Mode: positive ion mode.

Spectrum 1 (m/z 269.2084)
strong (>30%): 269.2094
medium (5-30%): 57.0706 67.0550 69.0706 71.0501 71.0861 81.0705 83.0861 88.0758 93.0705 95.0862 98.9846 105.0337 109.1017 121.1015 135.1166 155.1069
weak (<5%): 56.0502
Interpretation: Low-mass fragments fit 71.0861 C5H11+. Observed at 10.0 min.

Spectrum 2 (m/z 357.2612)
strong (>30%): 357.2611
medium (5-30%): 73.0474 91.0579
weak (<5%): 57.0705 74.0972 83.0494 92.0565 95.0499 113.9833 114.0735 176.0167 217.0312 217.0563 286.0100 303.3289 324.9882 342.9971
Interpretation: The ion is C18H38NaO5+. This ion alone may not settle the call. Observed at 10.0 min.

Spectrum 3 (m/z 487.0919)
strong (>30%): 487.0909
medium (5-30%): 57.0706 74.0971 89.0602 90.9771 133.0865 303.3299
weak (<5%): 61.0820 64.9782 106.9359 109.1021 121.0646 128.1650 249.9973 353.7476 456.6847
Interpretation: Low-mass fragments fit 133.0865 C6H13O3+, 121.0646 C8H9O+, 89.0602 C4H9O2+. Observed at 10.0 min.

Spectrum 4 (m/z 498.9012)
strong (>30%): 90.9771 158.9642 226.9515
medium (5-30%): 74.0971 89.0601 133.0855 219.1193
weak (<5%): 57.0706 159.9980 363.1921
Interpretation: Likely inorganic or metal-containing ion. Estimated probability 0.80. Observed at 10.1 min.

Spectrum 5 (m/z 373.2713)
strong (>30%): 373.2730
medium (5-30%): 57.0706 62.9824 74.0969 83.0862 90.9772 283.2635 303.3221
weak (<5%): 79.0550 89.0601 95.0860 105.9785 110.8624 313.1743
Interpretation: Low-mass fragments fit 95.0860 C7H11+, 89.0601 C4H9O2+, 74.0969 C4H12N+. Observed at 10.1 min.

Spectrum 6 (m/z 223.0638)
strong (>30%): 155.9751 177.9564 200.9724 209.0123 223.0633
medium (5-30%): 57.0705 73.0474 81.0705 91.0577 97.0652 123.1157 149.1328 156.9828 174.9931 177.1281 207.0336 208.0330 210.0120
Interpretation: Low-mass fragments fit 97.0652 C6H9O+, 81.0705 C6H9+. Observed at 10.2 min.

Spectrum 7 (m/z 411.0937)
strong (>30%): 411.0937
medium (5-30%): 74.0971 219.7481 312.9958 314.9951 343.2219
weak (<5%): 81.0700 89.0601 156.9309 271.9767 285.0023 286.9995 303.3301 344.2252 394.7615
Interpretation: Low-mass fragments fit 89.0601 C4H9O2+, 81.0700 C6H9+. Observed at 10.2 min.

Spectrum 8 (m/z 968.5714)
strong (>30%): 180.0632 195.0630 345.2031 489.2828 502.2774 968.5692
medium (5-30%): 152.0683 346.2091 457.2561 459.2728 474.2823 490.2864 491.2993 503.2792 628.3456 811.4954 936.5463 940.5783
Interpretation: Mass differences fit CO to 940.5783, CH4O to 936.5463. Observed at 10.2 min.

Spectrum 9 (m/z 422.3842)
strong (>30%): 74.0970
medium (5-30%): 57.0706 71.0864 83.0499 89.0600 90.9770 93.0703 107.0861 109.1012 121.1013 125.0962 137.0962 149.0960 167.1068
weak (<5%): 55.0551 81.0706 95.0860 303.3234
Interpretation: Low-mass fragments fit 149.0960 C10H13O+, 137.0962 C9H13O+, 125.0962 C8H13O+, 121.1013 C9H13+, 109.1012 C8H13+, 107.0861 C8H11+, 93.0703 C7H9+, 89.0600 C4H9O2+. Observed at 10.3 min.

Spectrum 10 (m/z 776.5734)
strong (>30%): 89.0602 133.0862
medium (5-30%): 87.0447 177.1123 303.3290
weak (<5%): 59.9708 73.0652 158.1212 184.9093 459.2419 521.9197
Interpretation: Best ion formula, uncertain: C38H82NO14+. Estimated probability 0.50. Observed at 10.3 min.
Annotated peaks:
- m/z 87.0447 C4H7O2+
- m/z 89.0602 C4H9O2+
- m/z 133.0862 C6H13O3+
- m/z 177.1123 C8H17O4+
Chance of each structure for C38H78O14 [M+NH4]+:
- CCCCCCCCCCCCOCCOCCOCCOCCOCCOCCOCCOCCOCCOCCOCCOCCOCCO 0.42
- not listed 0.58

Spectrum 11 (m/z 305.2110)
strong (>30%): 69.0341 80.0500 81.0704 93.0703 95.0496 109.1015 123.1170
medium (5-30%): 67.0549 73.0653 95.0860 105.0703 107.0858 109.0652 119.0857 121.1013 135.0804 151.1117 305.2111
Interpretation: Low-mass fragments fit 151.1117 C10H15O+, 135.0804 C9H11O+, 123.1170 C9H15+, 121.1013 C9H13+, 119.0857 C9H11+, 109.1015 C8H13+, 109.0652 C7H9O+, 107.0858 C8H11+, 105.0703 C8H9+, 95.0860 C7H11+, 95.0496 C6H7O+, 93.0703 C7H9+, 81.0704 C6H9+, 80.0500 C5H6N+, 73.0653 C4H9O+. Observed at 10.3 min.

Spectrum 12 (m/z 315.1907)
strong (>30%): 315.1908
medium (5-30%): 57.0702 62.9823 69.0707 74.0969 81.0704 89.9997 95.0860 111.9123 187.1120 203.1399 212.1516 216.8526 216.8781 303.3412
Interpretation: Low-mass fragments fit 95.0860 C7H11+, 81.0704 C6H9+, 74.0969 C4H12N+, 57.0702 C4H9+. Observed at 10.4 min.

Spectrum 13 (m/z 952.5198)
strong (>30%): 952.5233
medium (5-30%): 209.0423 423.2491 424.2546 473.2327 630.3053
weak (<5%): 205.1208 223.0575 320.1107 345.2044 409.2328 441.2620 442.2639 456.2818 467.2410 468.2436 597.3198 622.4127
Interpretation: Best ion formula, uncertain: C51H79KNO13+. This scan alone may not settle the call. Estimated probability 0.81. Observed at 10.4 min.
Annotated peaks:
- m/z 320.1107 C11H23KNO7+
- m/z 345.2044 C16H34KO5+
- m/z 424.2546 C19H38NO9+
- m/z 441.2620 C22H42KO6+
- m/z 442.2639 C29H39KO+•
- m/z 456.2818 C20H42NO10+
- m/z 467.2410 C23H40KO7+
- m/z 473.2327 C30H33O5+
- m/z 597.3198 C33H50KO7+
- m/z 622.4127 C38H56NO6+
- m/z 630.3053 C32H49KNO9+
- m/z 952.5233 precursor

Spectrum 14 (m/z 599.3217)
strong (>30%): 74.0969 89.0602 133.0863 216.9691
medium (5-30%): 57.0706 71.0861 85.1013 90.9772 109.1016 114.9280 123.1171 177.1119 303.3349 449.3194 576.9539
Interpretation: The ion is C34H47O9+. This scan alone may not settle the call. Estimated probability 0.97. Observed at 10.5 min.
Annotated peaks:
- m/z 57.0706 C4H9+
- m/z 71.0861 C5H11+
- m/z 85.1013 C6H13+
- m/z 109.1016 C8H13+
- m/z 123.1171 C9H15+

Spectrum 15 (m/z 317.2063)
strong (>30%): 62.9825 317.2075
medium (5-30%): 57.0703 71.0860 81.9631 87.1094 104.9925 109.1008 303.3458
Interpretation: Low-mass fragments fit 71.0860 C5H11+, 57.0703 C4H9+. Observed at 10.5 min.

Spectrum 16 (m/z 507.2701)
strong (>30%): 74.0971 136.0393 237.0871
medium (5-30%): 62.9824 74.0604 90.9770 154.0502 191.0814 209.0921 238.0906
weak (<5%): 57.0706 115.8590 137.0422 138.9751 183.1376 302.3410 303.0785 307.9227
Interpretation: [M+H]+ of C26H38N2O8; a weak lead is Deformylated antimycin A2a, CCCCCCC1C(=O)OC(C)C(NC(=O)c2cccc(N)c2O)C(=O)OC(C)C1OC(=O)C(C)C or something close to it. Likely class: Carboxylic acids and derivatives. Estimated probability 0.51. Observed at 10.6 min.
Annotated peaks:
- m/z 74.0604 C3H8NO+
- m/z 74.0971 C4H12N+
- m/z 136.0393 C7H6NO2+
- m/z 154.0502 C7H8NO3+
- m/z 183.1376 C11H19O2+
- m/z 191.0814 C10H11N2O2+
- m/z 209.0921 C10H13N2O3+
- m/z 237.0871 C11H13N2O4+
Chance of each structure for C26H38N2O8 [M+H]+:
- Deformylated antimycin A2a, CCCCCCC1C(=O)OC(C)C(NC(=O)c2cccc(N)c2O)C(=O)OC(C)C1OC(=O)C(C)C 0.29
- CCCCCCC1C(=O)OC(C)C(NC(=O)c2cccc(N)c2O)C(=O)OC(C)C1OC(=O)CCC 0.10
- CCCCCCC1C(=O)OC(C)C(NC(=O)c2cccc(N)c2O)C(=O)OCC1OC(=O)C(C)CC 0.04
- not listed 0.57

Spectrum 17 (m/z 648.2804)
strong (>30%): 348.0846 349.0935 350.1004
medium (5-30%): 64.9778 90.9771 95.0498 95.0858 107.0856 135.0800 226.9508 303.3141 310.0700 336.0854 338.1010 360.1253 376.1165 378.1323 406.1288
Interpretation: Best ion formula, uncertain: C36H42NO10+. Estimated probability 0.70. Observed at 10.6 min.
Annotated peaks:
- m/z 95.0498 C6H7O+
- m/z 95.0858 C7H11+
- m/z 107.0856 C8H11+
- m/z 135.0800 C9H11O+
- m/z 336.0854 C16H16O8+•
- m/z 338.1010 C16H18O8+•
- m/z 348.0846 C17H16O8+•
- m/z 350.1004 C17H18O8+•
- m/z 376.1165 C19H20O8+•
- m/z 378.1323 C19H22O8+•
- m/z 406.1288 C23H20NO6+

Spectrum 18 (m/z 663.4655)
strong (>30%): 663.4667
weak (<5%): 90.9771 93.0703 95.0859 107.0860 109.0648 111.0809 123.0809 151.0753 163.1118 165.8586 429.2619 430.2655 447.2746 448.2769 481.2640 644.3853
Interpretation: Ion C33H68NaO11+, likely [M+Na]+ of C33H68O11; structure open. This ion alone may not settle the call. Estimated probability 0.73. Observed at 10.6 min.
Annotated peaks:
- m/z 93.0703 C7H9+
- m/z 95.0859 C7H11+
- m/z 107.0860 C8H11+
- m/z 109.0648 C7H9O+
- m/z 111.0809 C7H11O+
- m/z 123.0809 C8H11O+
- m/z 151.0753 C9H11O2+
- m/z 163.1118 C11H15O+
- m/z 481.2640 C20H42NaO11+
- m/z 663.4667 precursor

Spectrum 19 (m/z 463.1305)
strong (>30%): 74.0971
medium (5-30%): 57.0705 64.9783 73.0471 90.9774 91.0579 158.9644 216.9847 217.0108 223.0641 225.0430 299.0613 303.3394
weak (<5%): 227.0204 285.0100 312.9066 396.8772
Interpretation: Best ion formula, uncertain: C23H22F3N2O3S+. This scan alone may not settle the call. Estimated probability 0.89. Observed at 10.6 min.
Annotated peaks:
- m/z 57.0705 C4H9+
- m/z 74.0971 C4H12N+
- m/z 91.0579 C4H11S+
- m/z 299.0613 C16H13NO3S+•

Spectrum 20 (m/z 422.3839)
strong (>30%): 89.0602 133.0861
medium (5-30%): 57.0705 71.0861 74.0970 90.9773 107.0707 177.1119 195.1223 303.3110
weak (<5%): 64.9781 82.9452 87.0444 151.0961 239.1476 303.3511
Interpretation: Best ion formula, uncertain: C23H52NO5+. Estimated probability 0.80. Observed at 10.7 min.
Annotated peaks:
- m/z 57.0705 C4H9+
- m/z 71.0861 C5H11+
- m/z 87.0444 C4H7O2+
- m/z 107.0707 C4H11O3+
- m/z 151.0961 C6H15O4+
- m/z 195.1223 C8H19O5+

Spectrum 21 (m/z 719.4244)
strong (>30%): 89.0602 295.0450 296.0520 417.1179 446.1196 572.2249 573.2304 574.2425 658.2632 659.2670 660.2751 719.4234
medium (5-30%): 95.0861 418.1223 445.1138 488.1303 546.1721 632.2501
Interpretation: Best ion formula, uncertain: C40H60N2NaO8+. This ion alone may not settle the call. Observed at 10.8 min.

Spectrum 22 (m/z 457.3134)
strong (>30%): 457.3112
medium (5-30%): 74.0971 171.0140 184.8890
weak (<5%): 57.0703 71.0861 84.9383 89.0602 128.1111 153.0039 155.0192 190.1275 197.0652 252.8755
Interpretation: Low-mass fragments fit 89.0602 C4H9O2+, 57.0703 C4H9+. Observed at 10.8 min.

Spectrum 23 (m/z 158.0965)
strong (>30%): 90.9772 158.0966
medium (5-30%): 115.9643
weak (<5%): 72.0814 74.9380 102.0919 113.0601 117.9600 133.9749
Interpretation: The ion is C11H12N+. May be an in-source fragment. Observed at 10.8 min.

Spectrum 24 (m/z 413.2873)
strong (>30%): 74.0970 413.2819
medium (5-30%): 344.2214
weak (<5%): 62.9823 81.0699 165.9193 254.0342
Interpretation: Low-mass fragments fit 81.0699 C6H9+, 74.0970 C4H12N+. Observed at 10.8 min.

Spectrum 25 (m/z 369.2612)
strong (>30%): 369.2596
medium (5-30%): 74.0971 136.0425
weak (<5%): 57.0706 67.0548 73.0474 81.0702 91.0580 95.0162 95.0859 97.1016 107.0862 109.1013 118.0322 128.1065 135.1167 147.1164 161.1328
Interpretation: Low-mass fragments fit 161.1328 C12H17+, 135.1167 C10H15+, 109.1013 C8H13+, 97.1016 C7H13+, 95.0859 C7H11+, 81.0702 C6H9+, 67.0548 C5H7+. Observed at 10.8 min.

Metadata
MS platform: Q Exactive HF
Preparation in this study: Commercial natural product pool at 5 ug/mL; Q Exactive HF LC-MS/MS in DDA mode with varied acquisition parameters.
Run details: method: DDA, isolation window setting 3; material: commercial natural products pool; dose: 5 ug/mL
Title: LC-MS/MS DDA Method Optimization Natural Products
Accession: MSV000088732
